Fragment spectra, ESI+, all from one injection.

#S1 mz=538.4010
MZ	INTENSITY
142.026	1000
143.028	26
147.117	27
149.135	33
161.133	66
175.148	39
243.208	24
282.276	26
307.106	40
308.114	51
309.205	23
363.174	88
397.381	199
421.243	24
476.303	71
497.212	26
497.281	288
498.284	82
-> Losses from the precursor: C2H8NO4P to 397.381. Low-mass fragments fit 161.133 C12H17+. Candidate ion formulas, none certain: C31H57NO4P+, score 0.27. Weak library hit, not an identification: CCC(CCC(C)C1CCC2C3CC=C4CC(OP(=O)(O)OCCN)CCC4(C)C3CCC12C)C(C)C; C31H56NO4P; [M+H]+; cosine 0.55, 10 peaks. tR 9.9 min.

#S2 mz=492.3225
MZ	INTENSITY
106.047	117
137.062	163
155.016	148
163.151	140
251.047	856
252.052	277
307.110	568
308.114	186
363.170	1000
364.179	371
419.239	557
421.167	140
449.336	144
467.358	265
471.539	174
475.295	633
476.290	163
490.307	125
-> Ion formula probably C30H42N3O3+. tR 9.9 min.

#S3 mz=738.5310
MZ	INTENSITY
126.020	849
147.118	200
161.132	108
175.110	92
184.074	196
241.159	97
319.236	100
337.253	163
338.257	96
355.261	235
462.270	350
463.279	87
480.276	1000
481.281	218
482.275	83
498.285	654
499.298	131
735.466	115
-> Low-mass fragments fit 161.132 C12H17+. tR 9.9 min.

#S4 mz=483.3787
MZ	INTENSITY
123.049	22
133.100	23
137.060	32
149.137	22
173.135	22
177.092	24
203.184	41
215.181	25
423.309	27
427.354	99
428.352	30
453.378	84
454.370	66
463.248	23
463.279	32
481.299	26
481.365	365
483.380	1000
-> Low-mass fragments fit 137.060 C8H9O2+, 133.100 C10H13+. Candidate ion formulas, none certain: C27H51N2O5+, score 0.20. tR 9.9 min.

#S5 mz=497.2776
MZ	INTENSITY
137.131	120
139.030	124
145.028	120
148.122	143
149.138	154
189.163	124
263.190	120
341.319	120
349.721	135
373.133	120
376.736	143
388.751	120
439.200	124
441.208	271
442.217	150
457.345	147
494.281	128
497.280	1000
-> Composition C28H43NaO4P+; not identified further. This ion alone may not settle the call. tR 9.9 min.

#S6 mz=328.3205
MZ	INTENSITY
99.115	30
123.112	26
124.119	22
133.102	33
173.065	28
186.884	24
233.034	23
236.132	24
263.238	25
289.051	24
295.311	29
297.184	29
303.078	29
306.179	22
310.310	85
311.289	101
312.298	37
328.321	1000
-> Composition C20H42NO2+; not identified further. tR 10.0 min.

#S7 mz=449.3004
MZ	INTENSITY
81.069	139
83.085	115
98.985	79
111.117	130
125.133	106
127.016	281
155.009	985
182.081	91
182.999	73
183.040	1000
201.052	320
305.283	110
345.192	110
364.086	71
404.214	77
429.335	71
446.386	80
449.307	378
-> Low-mass fragments fit 125.133 C9H17+, 111.117 C8H15+, 83.085 C6H11+. tR 10.0 min.

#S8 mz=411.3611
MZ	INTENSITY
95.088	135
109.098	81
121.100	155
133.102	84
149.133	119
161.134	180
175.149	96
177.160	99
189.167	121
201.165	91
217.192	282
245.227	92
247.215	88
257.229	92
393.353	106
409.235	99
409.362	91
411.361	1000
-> Composition C29H47O+; not identified further. tR 10.0 min.

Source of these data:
Source: Mus musculus
Instrument: maXis
Sample metadata: health: autism spectrum disorder model
Project: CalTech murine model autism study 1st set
